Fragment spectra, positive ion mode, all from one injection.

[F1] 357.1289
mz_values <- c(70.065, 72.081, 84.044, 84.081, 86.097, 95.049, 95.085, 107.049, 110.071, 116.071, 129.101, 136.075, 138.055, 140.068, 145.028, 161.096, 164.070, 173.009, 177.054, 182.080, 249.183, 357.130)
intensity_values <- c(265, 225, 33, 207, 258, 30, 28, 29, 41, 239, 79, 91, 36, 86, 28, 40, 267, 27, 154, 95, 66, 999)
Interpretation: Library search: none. Ranked ion formulas (unconfirmed): C15H21N2O8+ (88% of fragment height). By mass alone: 173.009 C6H5O6+, 116.071 C5H10NO2+, 95.085 C7H11+, 86.097 C5H12N+, 84.081 C5H10N+, 84.044 C4H6NO+, 72.081 C4H10N+, 70.065 C4H8N+. Often a marker: 86.097 (leucine or isoleucine immonium), 84.081 (lysine or pipecolate immonium), 70.065 (proline immonium); isomers are possible. Retention time: 1.7 min.

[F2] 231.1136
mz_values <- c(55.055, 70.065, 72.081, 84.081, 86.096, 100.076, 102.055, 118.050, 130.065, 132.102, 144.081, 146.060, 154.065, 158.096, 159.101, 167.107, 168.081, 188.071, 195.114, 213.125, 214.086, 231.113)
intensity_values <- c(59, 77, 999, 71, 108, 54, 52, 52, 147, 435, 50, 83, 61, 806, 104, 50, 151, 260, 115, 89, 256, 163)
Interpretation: [M+H]+ of C13H14N2O2; best candidate, uncertain: Tetrahydroharman-3-carboxylic acid, CC1NC(C(=O)O)Cc2c1[nH]c1ccccc21. Likely class: Harmala alkaloids. (p = 0.66). Retention time: 1.7 min.
Structure candidates for C13H14N2O2 [M+H]+, most likely first: Tetrahydroharman-3-carboxylic acid, CC1NC(C(=O)O)Cc2c1[nH]c1ccccc21 (0.66) | something else (0.34)
Assigned peaks: 55.055: C4H7+ (loss of C9H8N2O2) | 70.065: C4H8N+ (loss of C9H7NO2) | 72.081: C4H10N+ (loss of C9H5NO2) | 84.081: C5H10N+ (loss of C8H5NO2) | 100.076: C5H10NO+ (loss of C8H5NO) | 102.055: C4H8NO2+ (loss of C9H7N) | 130.065: C9H8N+ (loss of C4H7NO2) | 144.081: C10H10N+ (loss of C3H5NO2) | 146.060: C9H8NO+ (loss of C4H7NO) | 154.065: C11H8N+ (loss of C2H7NO2) | 158.096: C11H12N+ (loss of C2H3NO2) | 168.081: C12H10N+ (loss of CH5NO2) | 188.071: C11H10NO2+ (loss of C2H5N) | 214.086: C13H12NO2+ (loss of NH3) | 231.113: precursor

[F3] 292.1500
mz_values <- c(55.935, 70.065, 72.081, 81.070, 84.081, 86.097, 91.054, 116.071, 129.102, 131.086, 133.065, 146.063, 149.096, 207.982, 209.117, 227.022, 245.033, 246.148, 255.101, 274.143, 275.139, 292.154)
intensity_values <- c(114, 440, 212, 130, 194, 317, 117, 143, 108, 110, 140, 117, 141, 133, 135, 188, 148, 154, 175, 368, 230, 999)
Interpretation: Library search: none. No formula scored well. By mass alone: 131.086 C10H11+, 116.071 C5H10NO2+, 91.054 C7H7+, 86.097 C5H12N+, 84.081 C5H10N+, 81.070 C6H9+, 72.081 C4H10N+, 70.065 C4H8N+. Often a marker: 91.054 (benzyl or tropylium), 86.097 (leucine or isoleucine immonium), 84.081 (lysine or pipecolate immonium); isomers are possible. Retention time: 1.7 min.

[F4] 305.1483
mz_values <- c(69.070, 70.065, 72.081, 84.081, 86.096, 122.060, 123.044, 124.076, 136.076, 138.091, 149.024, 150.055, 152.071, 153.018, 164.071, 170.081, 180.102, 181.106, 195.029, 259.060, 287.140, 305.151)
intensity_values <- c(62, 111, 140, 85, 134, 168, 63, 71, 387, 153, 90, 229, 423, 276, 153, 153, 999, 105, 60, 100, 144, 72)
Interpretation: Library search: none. Ranked ion formulas (unconfirmed): C16H21N2O4+ (92% of fragment height). The first would be C16H20N2O4 as [M+H]+. Under C16H21N2O4+: peaks explained: 287.140 C16H19N2O3+, 180.102 C10H14NO2+, 170.081 C8H12NO3+, 164.071 C9H10NO2+, 153.018 C7H5O4+, 152.071 C8H10NO2+, 150.055 C8H8NO2+, 149.024 C8H5O3+, 138.091 C8H12NO+, 136.076 C8H10NO+, 124.076 C7H10NO+, 123.044 C7H7O2+, 122.060 C7H8NO+, 86.096 C5H12N+, 84.081 C5H10N+, 72.081 C4H10N+, 70.065 C4H8N+, 69.070 C5H9+. Retention time: 1.8 min.

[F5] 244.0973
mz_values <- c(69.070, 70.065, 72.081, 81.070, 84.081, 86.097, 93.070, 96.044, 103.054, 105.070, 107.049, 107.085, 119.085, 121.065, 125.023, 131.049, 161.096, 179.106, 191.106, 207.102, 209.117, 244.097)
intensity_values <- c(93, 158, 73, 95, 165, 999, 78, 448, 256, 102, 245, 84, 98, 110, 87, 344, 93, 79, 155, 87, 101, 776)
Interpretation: Best ion formula, uncertain: C14H14NO3+. (p = 0.86). Retention time: 1.9 min.
Structure candidates for C14H14NO3 [M]+, most likely first: 2-(3-hydroxypyridin-1-ium-1-yl)-3-phenylpropanoate, O=C(O)C(Cc1ccccc1)[n+]1cccc(O)c1 (0.30) | something else (0.70)
Assigned peaks: 69.070: C5H9+ (loss of C9H5NO3) | 70.065: C4H8N+ (loss of C10H6O3) | 81.070: C6H9+ (loss of C8H5NO3) | 93.070: C7H9+ (loss of C7H5NO3) | 96.044: C5H6NO+ (loss of C9H8O2) | 103.054: C8H7+ (loss of C6H7NO3) | 105.070: C8H9+ (loss of C6H5NO3) | 107.049: C7H7O+ (loss of C7H7NO2) | 107.085: C8H11+ (loss of C6H3NO3) | 119.085: C9H11+ (loss of C5H3NO3) | 121.065: C8H9O+ (loss of C6H5NO2) | 125.023: C6H5O3+ (loss of C8H9N) | 131.049: C9H7O+ (loss of C5H7NO2) | 161.096: C11H13O+ (loss of C3HNO2) | 244.097: precursor

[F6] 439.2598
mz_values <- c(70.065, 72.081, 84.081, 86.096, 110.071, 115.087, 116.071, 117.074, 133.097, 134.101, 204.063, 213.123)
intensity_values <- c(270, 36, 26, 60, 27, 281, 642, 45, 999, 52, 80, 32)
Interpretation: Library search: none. No formula scored well. By mass alone: 133.097 C5H13N2O2+, 116.071 C5H10NO2+, 115.087 C5H11N2O+, 86.096 C5H12N+, 70.065 C4H8N+. Often a marker: 70.065 (proline immonium); isomers are possible. Retention time: 1.7 min.

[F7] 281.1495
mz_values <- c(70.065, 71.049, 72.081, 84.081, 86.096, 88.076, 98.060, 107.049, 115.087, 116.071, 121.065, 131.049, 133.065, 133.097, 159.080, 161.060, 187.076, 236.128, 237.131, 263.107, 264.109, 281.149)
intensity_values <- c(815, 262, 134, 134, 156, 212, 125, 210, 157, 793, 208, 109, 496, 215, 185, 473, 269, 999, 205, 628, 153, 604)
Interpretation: C14H21N2O4+; most likely C14H20N2O4 as [M+H]+. No structure assigned. Likely class: Carboxylic acids and derivatives. (p = 0.72). Retention time: 1.8 min.
Assigned peaks: 70.065: C4H8N+ | 71.049: C4H7O+ | 72.081: C4H10N+ | 84.081: C5H10N+ (loss of C9H11NO4) | 86.096: C5H12N+ (loss of C9H9NO4) | 88.076: C4H10NO+ (loss of C10H11NO3) | 98.060: C5H8NO+ (loss of C9H13NO3) | 107.049: C7H7O+ (loss of C7H14N2O3) | 115.087: C5H11N2O+ (loss of C9H10O3) | 116.071: C5H10NO2+ (loss of C9H11NO2) | 121.065: C8H9O+ (loss of C6H12N2O3) | 131.049: C9H7O+ (loss of C5H14N2O3) | 133.065: C9H9O+ (loss of C5H12N2O3) | 133.097: C5H13N2O2+ (loss of C9H8O2) | 159.080: C11H11O+ (loss of C3H10N2O3) | 161.060: C10H9O2+ (loss of C4H12N2O2) | 187.076: C12H11O2+ (loss of C2H10N2O2) | 236.128: C13H18NO3+ (loss of CH3NO) | 281.149: precursor

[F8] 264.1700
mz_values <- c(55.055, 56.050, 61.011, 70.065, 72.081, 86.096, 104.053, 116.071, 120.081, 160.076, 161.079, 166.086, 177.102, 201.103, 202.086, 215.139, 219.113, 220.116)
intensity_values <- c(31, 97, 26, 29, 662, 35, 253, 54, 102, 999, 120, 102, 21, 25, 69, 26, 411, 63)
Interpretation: C14H22N3O2+; most likely C14H18N2O2 as [M+NH4]+. No structure assigned. (p = 0.70). Retention time: 1.6 min.
Structure candidates for C14H18N2O2 [M+NH4]+, most likely first: 4-AcO-DMT, CC(=O)Oc1cccc2[nH]cc(CCN(C)C)c12 (0.06) | N-[2-(5-hydroxy-1H-indol-3-yl)ethyl]-2-methylpropanamide, CC(C)C(=O)NCCc1c[nH]c2ccc(O)cc12 (0.04) | something else (0.90)
Assigned peaks: 56.050: C3H6N+ | 72.081: C4H10N+ (loss of C10H12N2O2) | 116.071: C5H10NO2+ (loss of C9H12N2) | 120.081: C8H10N+ (loss of C6H12N2O2) | 160.076: C10H10NO+ (loss of C4H12N2O) | 166.086: C9H12NO2+ (loss of C5H10N2) | 219.113: C12H15N2O2+ (loss of C2H7N)

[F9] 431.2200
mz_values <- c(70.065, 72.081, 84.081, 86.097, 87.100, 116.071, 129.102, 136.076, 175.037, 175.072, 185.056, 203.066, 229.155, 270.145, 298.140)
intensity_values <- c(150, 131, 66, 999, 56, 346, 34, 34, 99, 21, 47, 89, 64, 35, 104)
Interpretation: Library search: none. No formula scored well. By mass alone: 116.071 C5H10NO2+, 86.097 C5H12N+, 84.081 C5H10N+, 72.081 C4H10N+, 70.065 C4H8N+. Often a marker: 86.097 (leucine or isoleucine immonium); isomers are possible. Retention time: 1.8 min.

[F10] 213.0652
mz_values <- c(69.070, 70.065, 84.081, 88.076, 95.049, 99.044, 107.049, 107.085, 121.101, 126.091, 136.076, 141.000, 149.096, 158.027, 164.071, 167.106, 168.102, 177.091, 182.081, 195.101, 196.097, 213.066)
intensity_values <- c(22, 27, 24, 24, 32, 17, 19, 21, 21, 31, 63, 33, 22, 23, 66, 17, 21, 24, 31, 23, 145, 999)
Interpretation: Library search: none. No formula scored well. By mass alone: 88.076 C4H10NO+, 70.065 C4H8N+. Often a marker: 70.065 (proline immonium); isomers are possible. Retention time: 1.7 min.

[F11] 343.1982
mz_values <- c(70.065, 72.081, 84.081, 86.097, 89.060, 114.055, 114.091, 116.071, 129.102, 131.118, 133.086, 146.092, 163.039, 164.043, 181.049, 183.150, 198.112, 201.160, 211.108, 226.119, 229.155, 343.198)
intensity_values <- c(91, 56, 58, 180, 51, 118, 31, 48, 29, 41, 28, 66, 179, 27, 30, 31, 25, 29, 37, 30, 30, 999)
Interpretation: C15H27N4O5+; most likely C15H26N4O5 as [M+H]+. No structure assigned. Likely class: Carboxylic acids and derivatives. A better scan would help confirm this. (p = 0.90). Retention time: 1.5 min.
Structure candidates for C15H26N4O5 [M+H]+, most likely first: Asn-Ile-Pro, CCC(C)C(NC(=O)C(N)CC(N)=O)C(=O)N1CCCC1C(=O)O (0.11) | Asn-Leu-Pro, CC(C)CC(NC(=O)C(N)CC(N)=O)C(=O)N1CCCC1C(=O)O (0.05) | something else (0.84)
Assigned peaks: 70.065: C4H8N+ | 72.081: C4H10N+ | 84.081: C5H10N+ | 86.097: C5H12N+ | 89.060: C4H9O2+ | 114.055: C5H8NO2+ | 114.091: C6H12NO+ | 116.071: C5H10NO2+ | 129.102: C6H13N2O+ | 131.118: C6H15N2O+ | 133.086: C6H13O3+ | 146.092: C5H12N3O2+ (loss of C10H15NO3) | 163.039: C9H7O3+ (loss of C6H20N4O2) | 181.049: C9H9O4+ (loss of C6H18N4O) | 183.150: C10H19N2O+ (loss of C5H8N2O4) | 198.112: C10H16NO3+ (loss of C5H11N3O2) | 201.160: C10H21N2O2+ (loss of C5H6N2O3) | 211.108: C10H15N2O3+ (loss of C5H12N2O2) | 226.119: C10H16N3O3+ (loss of C5H11NO2) | 229.155: C11H21N2O3+ (loss of C4H6N2O2) | 343.198: precursor

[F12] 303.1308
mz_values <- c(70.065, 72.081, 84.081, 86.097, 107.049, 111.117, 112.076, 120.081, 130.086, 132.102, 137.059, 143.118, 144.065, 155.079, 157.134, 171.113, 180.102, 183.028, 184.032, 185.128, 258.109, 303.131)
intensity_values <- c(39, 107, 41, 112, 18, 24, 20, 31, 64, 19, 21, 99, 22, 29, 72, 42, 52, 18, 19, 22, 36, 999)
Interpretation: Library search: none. No formula scored well. Losses from the precursor: CH3NO to 258.109. By mass alone: 144.065 C6H10NO3+, 120.081 C8H10N+, 111.117 C8H15+, 86.097 C5H12N+, 84.081 C5H10N+, 72.081 C4H10N+, 70.065 C4H8N+. Often a marker: 120.081 (phenylalanine immonium), 86.097 (leucine or isoleucine immonium), 84.081 (lysine or pipecolate immonium); isomers are possible. Retention time: 1.8 min.

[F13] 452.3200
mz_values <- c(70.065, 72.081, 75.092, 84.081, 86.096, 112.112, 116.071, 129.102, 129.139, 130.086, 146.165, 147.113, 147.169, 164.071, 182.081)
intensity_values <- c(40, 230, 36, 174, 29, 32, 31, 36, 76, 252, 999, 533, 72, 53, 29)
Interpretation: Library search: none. No formula scored well. By mass alone: 147.113 C6H15N2O2+, 146.165 C7H20N3+, 129.139 C7H17N2+, 84.081 C5H10N+, 72.081 C4H10N+. Often a marker: 84.081 (lysine or pipecolate immonium); isomers are possible. Retention time: 1.7 min.

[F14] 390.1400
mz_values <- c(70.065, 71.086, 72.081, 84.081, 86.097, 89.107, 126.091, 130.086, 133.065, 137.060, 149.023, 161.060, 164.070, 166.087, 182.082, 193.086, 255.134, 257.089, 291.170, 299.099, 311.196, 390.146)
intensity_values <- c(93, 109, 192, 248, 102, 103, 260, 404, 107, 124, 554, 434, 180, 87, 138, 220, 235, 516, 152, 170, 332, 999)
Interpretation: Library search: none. Ranked ion formulas (unconfirmed): C17H20N5O6+ (90% of fragment height). By mass alone: 89.107 C4H13N2+, 86.097 C5H12N+, 84.081 C5H10N+, 72.081 C4H10N+, 71.086 C5H11+, 70.065 C4H8N+. Often a marker: 86.097 (leucine or isoleucine immonium), 84.081 (lysine or pipecolate immonium), 70.065 (proline immonium); isomers are possible. Retention time: 1.7 min.

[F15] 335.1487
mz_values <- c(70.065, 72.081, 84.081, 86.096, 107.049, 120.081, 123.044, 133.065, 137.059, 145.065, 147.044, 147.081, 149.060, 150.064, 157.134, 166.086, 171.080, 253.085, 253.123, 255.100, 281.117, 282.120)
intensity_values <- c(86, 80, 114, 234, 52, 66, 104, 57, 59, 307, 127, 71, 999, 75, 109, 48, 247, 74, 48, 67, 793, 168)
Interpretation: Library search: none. No formula scored well. Losses from the precursor: 3 H2O to 281.117. By mass alone: 157.134 C8H17N2O+, 120.081 C8H10N+, 86.096 C5H12N+, 84.081 C5H10N+, 72.081 C4H10N+, 70.065 C4H8N+. Often a marker: 86.096 (leucine or isoleucine immonium); isomers are possible. Retention time: 1.7 min.

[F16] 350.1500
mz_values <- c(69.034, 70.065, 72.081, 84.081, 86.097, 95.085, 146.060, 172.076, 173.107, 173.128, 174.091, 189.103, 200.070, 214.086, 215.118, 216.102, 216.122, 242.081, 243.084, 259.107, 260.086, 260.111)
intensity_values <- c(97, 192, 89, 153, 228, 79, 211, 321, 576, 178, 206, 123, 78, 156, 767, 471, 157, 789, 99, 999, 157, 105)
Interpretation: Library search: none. Ranked ion formulas (unconfirmed): C20H20N3O3+ (86% of fragment height). The first would be C20H19N3O3 as [M+H]+. Under C20H20N3O3+: main product ions: 259.107 C14H15N2O3+, 242.081 C14H12NO3+, 216.102 C13H14NO2+, 215.118 C13H15N2O+, 214.086 C13H12NO2+, 200.070 C12H10NO2+, 189.103 C11H13N2O+, 174.091 C11H12NO+, 173.107 C11H13N2+, 172.076 C11H10NO+, 146.060 C9H8NO+, 95.085 C7H11+, 86.097 C5H12N+, 84.081 C5H10N+, 72.081 C4H10N+, 70.065 C4H8N+, 69.034 C4H5O+. Retention time: 1.7 min.

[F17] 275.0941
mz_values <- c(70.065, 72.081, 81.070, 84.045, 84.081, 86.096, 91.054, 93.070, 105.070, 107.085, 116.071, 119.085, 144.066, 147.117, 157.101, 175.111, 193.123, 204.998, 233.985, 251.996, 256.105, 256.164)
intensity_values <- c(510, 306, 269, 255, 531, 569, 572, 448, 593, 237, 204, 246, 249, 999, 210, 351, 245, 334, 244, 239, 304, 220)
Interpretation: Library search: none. Ranked ion formulas (unconfirmed): C15H16ClN2O+ (71% of fragment height). The first would be C15H15ClN2O as [M+H]+. Under C15H16ClN2O+: fragments: 175.111 C12H15O+, 157.101 C12H13+, 147.117 C11H15+, 119.085 C9H11+, 107.085 C8H11+, 105.070 C8H9+, 93.070 C7H9+, 91.054 C7H7+, 86.096 C5H12N+, 84.081 C5H10N+, 84.045 C4H6NO+, 81.070 C6H9+, 72.081 C4H10N+, 70.065 C4H8N+. Retention time: 1.7 min.

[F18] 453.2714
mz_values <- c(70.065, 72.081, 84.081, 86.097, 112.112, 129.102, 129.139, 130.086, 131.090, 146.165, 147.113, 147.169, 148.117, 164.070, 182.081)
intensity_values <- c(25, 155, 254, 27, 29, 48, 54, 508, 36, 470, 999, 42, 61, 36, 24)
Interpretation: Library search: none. No formula scored well. By mass alone: 147.113 C6H15N2O2+, 146.165 C7H20N3+, 129.139 C7H17N2+, 84.081 C5H10N+, 72.081 C4H10N+. Often a marker: 84.081 (lysine or pipecolate immonium); isomers are possible. Retention time: 1.8 min.

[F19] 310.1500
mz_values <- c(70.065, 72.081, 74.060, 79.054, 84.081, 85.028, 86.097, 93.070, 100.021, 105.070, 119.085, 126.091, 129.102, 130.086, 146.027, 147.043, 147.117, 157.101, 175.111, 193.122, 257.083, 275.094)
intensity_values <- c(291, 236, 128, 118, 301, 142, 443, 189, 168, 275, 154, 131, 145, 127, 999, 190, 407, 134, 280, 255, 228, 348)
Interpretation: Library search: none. No formula scored well. Losses from the precursor: C6H12O6 to 130.086. By mass alone: 105.070 C8H9+, 93.070 C7H9+, 86.097 C5H12N+, 85.028 C4H5O2+, 84.081 C5H10N+, 79.054 C6H7+, 74.060 C3H8NO+, 72.081 C4H10N+, 70.065 C4H8N+. Often a marker: 86.097 (leucine or isoleucine immonium), 84.081 (lysine or pipecolate immonium), 70.065 (proline immonium); isomers are possible. Retention time: 1.7 min.

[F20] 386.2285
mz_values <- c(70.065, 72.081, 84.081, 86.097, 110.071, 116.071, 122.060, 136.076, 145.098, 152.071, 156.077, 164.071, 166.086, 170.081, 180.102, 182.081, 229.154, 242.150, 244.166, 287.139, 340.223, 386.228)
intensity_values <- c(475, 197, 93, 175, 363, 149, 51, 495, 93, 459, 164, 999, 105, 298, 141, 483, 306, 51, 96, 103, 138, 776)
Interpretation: Best ion formula, uncertain: C18H32N3O6+. (p = 0.53). Retention time: 1.5 min.
Assigned peaks: 70.065: C4H8N+ | 72.081: C4H10N+ | 84.081: C5H10N+ | 86.097: C5H12N+ | 110.071: C5H8N3+ | 116.071: C5H10NO2+ | 122.060: C7H8NO+ | 136.076: C8H10NO+ | 145.098: C6H13N2O2+ | 152.071: C8H10NO2+ | 156.077: C6H10N3O2+ | 164.071: C9H10NO2+ | 166.086: C9H12NO2+ | 170.081: C8H12NO3+ | 180.102: C10H14NO2+ | 182.081: C9H12NO3+ | 229.154: C11H21N2O3+ (loss of C7H11NO3) | 242.150: C11H20N3O3+ (loss of C7H12O3) | 244.166: C11H22N3O3+ (loss of C7H10O3) | 287.139: C16H19N2O3+ (loss of C2H13NO3) | 340.223: C17H30N3O4+ (loss of CH2O2) | 386.228: precursor

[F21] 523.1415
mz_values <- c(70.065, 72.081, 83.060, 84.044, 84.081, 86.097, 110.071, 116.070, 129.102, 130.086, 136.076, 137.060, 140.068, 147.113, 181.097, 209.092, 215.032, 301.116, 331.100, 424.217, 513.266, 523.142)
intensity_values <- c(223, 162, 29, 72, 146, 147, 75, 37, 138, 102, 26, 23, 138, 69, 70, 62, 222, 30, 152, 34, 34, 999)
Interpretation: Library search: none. No formula scored well. By mass alone: 116.070 C5H10NO2+, 86.097 C5H12N+, 84.081 C5H10N+, 84.044 C4H6NO+, 83.060 C4H7N2+, 72.081 C4H10N+, 70.065 C4H8N+. Often a marker: 86.097 (leucine or isoleucine immonium), 84.081 (lysine or pipecolate immonium), 84.044 (glutamate or glutamine fragment); isomers are possible. Retention time: 1.8 min.

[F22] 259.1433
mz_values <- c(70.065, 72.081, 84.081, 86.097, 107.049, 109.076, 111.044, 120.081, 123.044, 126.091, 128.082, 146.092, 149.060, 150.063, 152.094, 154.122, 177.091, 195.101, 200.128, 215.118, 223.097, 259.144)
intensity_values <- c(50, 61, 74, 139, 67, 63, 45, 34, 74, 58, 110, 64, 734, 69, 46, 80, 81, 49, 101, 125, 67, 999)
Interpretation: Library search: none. Ranked ion formulas (unconfirmed): C15H19N2O2+ (73% of fragment height). By mass alone: 109.076 C6H9N2+, 86.097 C5H12N+, 84.081 C5H10N+, 72.081 C4H10N+, 70.065 C4H8N+. Often a marker: 86.097 (leucine or isoleucine immonium); isomers are possible. Retention time: 1.5 min.

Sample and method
Organism or sample type: Rattus norvegicus
Acquired on: Q Exactive
Material: feces
Title: ONR RatStudy
